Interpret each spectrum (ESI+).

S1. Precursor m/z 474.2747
- intense, above 40% of base peak: 474.2749 [C29H36N3O3+ precursor]
- moderate, 10-40%: 275.1537 [C19H19N2+]
- faint, below 10%: 456.2636 [C29H34N3O2+] 414.2540 [C27H32N3O+] 350.1939 349.1910 [C22H25N2O2+] 349.1426 335.1720 334.1670 [C21H22N2O2+•] 332.1830 331.1799 [C22H23N2O+] 330.1729 317.1641 [C21H21N2O+] 303.1844 [C21H23N2+] 289.1693 [C20H21N2+] 276.1586 180.1015 [C10H14NO2+] 166.0859 128.0403 127.0323 126.0912 [C7H12NO+] 83.0856 [C6H11+] 55.0547 [C4H7+]
Result: Tentative composition C29H36N3O3+. Confidence 0.81. It comes off at 2.8 min.

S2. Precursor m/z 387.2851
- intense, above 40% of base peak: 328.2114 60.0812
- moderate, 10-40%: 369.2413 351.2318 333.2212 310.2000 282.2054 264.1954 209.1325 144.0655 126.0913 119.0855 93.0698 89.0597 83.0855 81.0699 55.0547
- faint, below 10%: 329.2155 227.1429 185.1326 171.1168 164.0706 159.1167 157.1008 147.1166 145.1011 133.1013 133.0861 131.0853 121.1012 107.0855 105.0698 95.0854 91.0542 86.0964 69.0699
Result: Mass differences fit C3H9N to 328.2114. Small ions: 171.1168 C13H15+, 159.1167 C12H15+, 157.1008 C12H13+, 147.1166 C11H15+, 145.1011 C11H13+, 144.0655 C6H10NO3+, 133.1013 C10H13+, 133.0861 C6H13O3+, 131.0853 C10H11+, 126.0913 C7H12NO+, 121.1012 C9H13+, 119.0855 C9H11+, 107.0855 C8H11+, 105.0698 C8H9+, 95.0854 C7H11+, 93.0698 C7H9+, 91.0542 C7H7+, 89.0597 C4H9O2+, 86.0964 C5H12N+, 83.0855 C6H11+, 81.0699 C6H9+, 69.0699 C5H9+, 60.0812 C3H10N+, 55.0547 C4H7+. Formula candidates: C20H39N2O5+ (score 0.30, explains 78%). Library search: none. It comes off at 2.8 min.

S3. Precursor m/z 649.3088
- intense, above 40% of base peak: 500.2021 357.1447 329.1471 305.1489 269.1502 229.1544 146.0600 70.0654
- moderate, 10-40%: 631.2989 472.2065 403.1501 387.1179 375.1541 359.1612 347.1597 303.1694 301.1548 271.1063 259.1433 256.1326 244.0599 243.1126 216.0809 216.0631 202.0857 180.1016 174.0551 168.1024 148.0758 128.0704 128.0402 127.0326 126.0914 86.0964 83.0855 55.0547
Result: Mass differences fit H2O to 631.2989. Small ions: 168.1024 C9H14NO2+, 128.0704 C6H10NO2+, 126.0914 C7H12NO+, 86.0964 C5H12N+, 83.0855 C6H11+, 70.0654 C4H8N+, 55.0547 C4H7+. Often a marker: 86.0964 (leucine or isoleucine immonium), 70.0654 (proline immonium); isomers are possible. Formula candidates: C36H45N2O9+ (score 0.15, explains 92%). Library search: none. It comes off at 2.8 min.

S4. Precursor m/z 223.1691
- intense, above 40% of base peak: 89.0597 73.0286 [C3H5O2+]
- moderate, 10-40%: 223.1677 [C14H23O2+ precursor] 205.1588 [C14H21O+] 200.9728 187.1480 [C14H19+] 177.9568 163.1483 [C12H19+] 163.1116 [C11H15O+] 155.9747 149.1326 [C11H17+] 147.1170 [C11H15+] 145.1008 [C11H13+] 133.0858 123.1170 [C9H15+] 121.1010 [C9H13+] 113.9636 109.1011 [C8H13+] 107.0853 [C8H11+] 95.0854 [C7H11+] 93.0699 [C7H9+] 81.0699 [C6H9+] 57.0339 [C3H5O+]
- faint, below 10%: 195.1231 161.1326 [C12H17+] 159.9692 159.1171 [C12H15+] 141.9584 135.1163 [C10H15+] 133.1010 [C10H13+] 121.0648 [C8H9O+] 105.0697 [C8H9+] 99.0804 [C6H11O+] 83.0857 [C6H11+] 69.0702 [C5H9+] 67.0546 [C5H7+]
Result: Likely formula C14H22O2 ([M+H]+, ion C14H23O2+). Confidence 0.81. It comes off at 2.9 min.

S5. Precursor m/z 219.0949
- intense, above 40% of base peak: 219.0951 [C12H15N2S+ precursor] 171.0916 [C11H11N2+]
- moderate, 10-40%: 186.0912
- faint, below 10%: 187.0947 172.0954 158.0959 87.0440
Result: Likely formula C12H14N2S ([M+H]+, ion C12H15N2S+). Confidence 0.77. It comes off at 2.9 min.

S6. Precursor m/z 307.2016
- intense, above 40% of base peak: 285.1004 259.1213 241.1108 182.1176 [C10H16NO2+] 180.1017 [C10H14NO2+]
- moderate, 10-40%: 307.1982 [C17H27N2O3+ precursor] 303.1105 247.1811 [C15H23N2O+] 182.0823 181.1053 164.1070 [C10H14NO+] 164.0704 [C9H10NO2+] 126.0912 [C7H12NO+] 124.0757 [C7H10NO+] 122.0964 [C8H12N+] 81.0698 [C6H9+]
- faint, below 10%: 289.2249 289.1808 199.0641 166.0862 [C9H12NO2+] 147.1169 [C11H15+] 145.1009 [C11H13+] 138.0913 [C8H12NO+] 136.0758 [C8H10NO+] 133.1011 [C10H13+] 121.1012 [C9H13+] 119.0855 [C9H11+] 107.0854 [C8H11+] 105.0698 [C8H9+] 95.0854 [C7H11+] 93.0699 [C7H9+] 91.0542 [C7H7+] 87.0442 [C4H7O2+] 83.0857 [C6H11+] 69.0702 [C5H9+] 55.0547 [C4H7+]
Result: Tentative composition C17H27N2O3+. Another ion of the same compound would help confirm this. Confidence 0.58. It comes off at 2.9 min.

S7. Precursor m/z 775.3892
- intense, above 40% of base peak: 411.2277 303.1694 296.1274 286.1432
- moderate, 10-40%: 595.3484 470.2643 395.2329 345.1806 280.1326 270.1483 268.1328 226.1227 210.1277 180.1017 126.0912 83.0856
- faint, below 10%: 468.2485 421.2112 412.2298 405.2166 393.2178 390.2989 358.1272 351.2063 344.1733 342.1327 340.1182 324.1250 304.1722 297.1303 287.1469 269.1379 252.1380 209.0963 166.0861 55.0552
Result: Small ions: 126.0912 C7H12NO+, 83.0856 C6H11+. No confident formula. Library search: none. It comes off at 2.9 min.

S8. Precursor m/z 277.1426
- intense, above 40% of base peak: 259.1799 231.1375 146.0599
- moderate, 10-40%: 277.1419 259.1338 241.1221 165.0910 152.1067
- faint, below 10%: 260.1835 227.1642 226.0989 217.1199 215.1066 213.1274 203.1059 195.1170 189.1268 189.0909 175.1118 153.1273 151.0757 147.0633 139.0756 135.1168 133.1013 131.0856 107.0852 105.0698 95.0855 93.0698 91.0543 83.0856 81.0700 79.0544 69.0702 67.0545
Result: Tentative composition C16H21O4+. Some main peaks are unassigned, so the spectrum may be mixed. It comes off at 2.9 min.

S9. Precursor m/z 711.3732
- intense, above 40% of base peak: 586.2913 [C25H48NO12S+] 461.2080 294.1119 [C18H16NO3+]
- moderate, 10-40%: 259.1442 [C15H19N2O2+] 180.1023 [C10H14NO2+] 127.0323 [C5H7N2S+] 126.0911 [C7H12NO+] 83.0855 [C6H11+] 55.0547 [C4H7+]
- faint, below 10%: 587.2911 [C29H47O10S+] 584.2600 513.3669 468.2496 462.2104 433.2103 401.1849 [C16H33O9S+] 347.2324 344.1728 343.1659 [C19H23N2O4+] 331.1649 303.1696 297.1220 [C17H17N2O3+] 295.1152 293.1837 275.1738 252.1018 231.1494 216.0800 [C16H10N+] 168.1020 [C9H14NO2+] 166.0861 [C9H12NO2+] 150.0908 128.0406 124.0763 108.0810 86.0964 70.0654 [C4H8N+]
Result: Tentative composition C32H59N2O13S+. Another ion of the same compound would help confirm this. Confidence 0.51. It comes off at 3.0 min.

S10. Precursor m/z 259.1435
- intense, above 40% of base peak: 259.1440 [C15H19N2O2+ precursor] 231.1492 [C14H19N2O+]
- moderate, 10-40%: 136.1124 [C9H14N+] 95.0855 [C7H11+] 93.0700 [C7H9+] 81.0701 [C6H9+]
- faint, below 10%: 241.1583 241.1266 216.1400 214.1221 [C14H16NO+] 203.1203 199.1482 199.1113 [C14H15O+] 189.1022 [C11H13N2O+] 185.1322 177.1637 171.1168 [C13H15+] 159.1173 [C12H15+] 157.1014 [C12H13+] 135.1169 134.0599 [C8H8NO+] 133.1009 [C10H13+] 131.0855 [C10H11+] 129.0703 [C10H9+] 122.0603 [C7H8NO+] 121.1016 117.0699 [C9H9+] 107.0857 [C8H11+] 105.0698 [C8H9+] 99.0805 95.0491 91.0543 [C7H7+] 83.0856 [C6H11+] 79.0543 67.0546 [C5H7+] 55.0548 [C4H7+]
Result: Likely formula C15H18N2O2 ([M+H]+, ion C15H19N2O2+). Confidence 0.83. It comes off at 3.1 min.

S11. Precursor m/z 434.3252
- intense, above 40% of base peak: 416.2360 415.2302 390.3188 389.3166 388.1551 373.2928 372.2898 [C24H38NO2+] 335.2358 [C24H31O+] 306.2410 257.2263 [C19H29+] 255.2104 [C19H27+] 211.1479 [C16H19+] 209.1328 [C16H17+] 147.1169 [C11H15+] 145.1012 [C11H13+] 133.1013 [C10H13+] 121.1012 [C9H13+] 107.0855 [C8H11+] 107.0491 [C7H7O+] 95.0855 [C7H11+] 93.0698 [C7H9+] 83.0856 [C6H11+] 81.0700 [C6H9+]
- moderate, 10-40%: 416.3196 328.1180 309.1221 307.2421 [C23H31+] 290.1378 282.1124 197.1320 [C15H17+] 159.1169 [C12H15+] 135.1167 [C10H15+] 126.0913 [C7H12NO+] 119.0857 [C9H11+] 109.1012 [C8H13+] 105.0697 [C8H9+]
Result: Tentative composition C26H44NO4+. Confidence 0.86. It comes off at 3.1 min.
Ranked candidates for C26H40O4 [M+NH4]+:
  Methandriol dipropionate, CCC(=O)OC1CCC2(C)C(=CCC3C2CCC2(C)C3CCC2(C)OC(=O)CC)C1: 0.10
  C=C1C(=CC=C2CCCC3(C)C2CCC3C(C)CCC(O)C2CO2)CC(O)CC1O: 0.04
  none of these: 0.86

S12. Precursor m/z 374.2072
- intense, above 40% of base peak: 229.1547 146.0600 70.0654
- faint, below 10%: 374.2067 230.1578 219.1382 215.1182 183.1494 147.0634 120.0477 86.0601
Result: Formula candidates: C20H28N3O4+ (score 0.85, explains 88%). If right, neutral C20H27N3O4, [M+H]+. Assuming C20H28N3O4+: fragments: 229.1547 C11H21N2O3+, 146.0600 C9H8NO+, 70.0654 C4H8N+. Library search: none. It comes off at 3.1 min.

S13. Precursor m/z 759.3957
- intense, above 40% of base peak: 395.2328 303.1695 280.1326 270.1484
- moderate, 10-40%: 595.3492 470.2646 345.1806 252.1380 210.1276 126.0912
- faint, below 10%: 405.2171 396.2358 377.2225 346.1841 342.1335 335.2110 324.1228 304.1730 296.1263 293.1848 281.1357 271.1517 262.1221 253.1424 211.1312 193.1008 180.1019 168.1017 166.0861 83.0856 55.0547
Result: Small ions: 126.0912 C7H12NO+, 83.0856 C6H11+. No confident formula. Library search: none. It comes off at 3.1 min.

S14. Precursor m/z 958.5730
- intense, above 40% of base peak: 435.2565 [C25H39O4S+] 417.2457 [C25H37O3S+]
- moderate, 10-40%: 488.3038 453.2668 [C25H41O5S+] 436.2594 399.2354 [C25H35O2S+] 355.2631 [C24H35O2+] 337.2521 [C24H33O+] 319.2415 [C24H31+]
- faint, below 10%: 489.3069 471.2773 [C25H43O6S+] 454.2695 418.2491 400.2384 356.2659 320.2459 293.1566 255.1742 247.1698 229.1587 223.1488 213.1639 211.1481 [C16H19+] 159.1167 107.0855 81.0690
Result: Likely formula C25H42O6S ([2M+NH4]+, ion C50H88NO12S2+). Another ion of the same compound would help confirm this. Confidence 0.74. It comes off at 3.2 min.

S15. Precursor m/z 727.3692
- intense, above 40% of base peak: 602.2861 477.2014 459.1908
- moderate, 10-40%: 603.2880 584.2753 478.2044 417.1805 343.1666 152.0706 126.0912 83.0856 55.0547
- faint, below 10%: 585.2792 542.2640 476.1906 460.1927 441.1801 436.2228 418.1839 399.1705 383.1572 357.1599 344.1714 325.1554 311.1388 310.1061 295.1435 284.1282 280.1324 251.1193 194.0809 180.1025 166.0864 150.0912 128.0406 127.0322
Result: Small ions: 152.0706 C8H10NO2+, 150.0912 C9H12NO+, 126.0912 C7H12NO+, 83.0856 C6H11+, 55.0547 C4H7+. No confident formula. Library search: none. It comes off at 3.3 min.

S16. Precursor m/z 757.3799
- intense, above 40% of base peak: 570.2962 [C34H40N3O5+] 240.1382 [C16H18NO+]
- moderate, 10-40%: 695.3798 [C41H51N4O6+] 614.2876 571.2992 445.2119 [C27H29N2O4+] 443.1964 [C27H27N2O4+] 331.1645 [C18H23N2O4+] 97.0647 [C6H9O+]
- faint, below 10%: 739.3677 [C42H51N4O8+] 696.3803 615.2909 468.2505 456.2470 446.2137 444.1989 385.1896 [C25H25N2O2+] 383.1741 [C25H23N2O2+] 370.1678 344.1727 343.1653 [C19H23N2O4+] 322.1067 311.1524 303.1687 294.1118 273.1596 268.1330 [C17H18NO2+] 241.1423 180.1015 [C10H14NO2+] 178.0860 150.0913 [C9H12NO+] 138.0911 126.0914 [C7H12NO+] 83.0858 [C6H11+] 69.0702 [C5H9+] 55.0547 [C4H7+]
Result: Tentative composition C42H53N4O9+. Confidence 0.53. It comes off at 3.3 min.

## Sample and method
Source given for the study: environmental samples
Mass spectrometer: Q Exactive
Preparation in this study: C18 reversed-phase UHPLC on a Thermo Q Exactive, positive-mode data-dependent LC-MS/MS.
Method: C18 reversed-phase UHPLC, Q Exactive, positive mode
Title: EMP 500 Metabolomics
Accession: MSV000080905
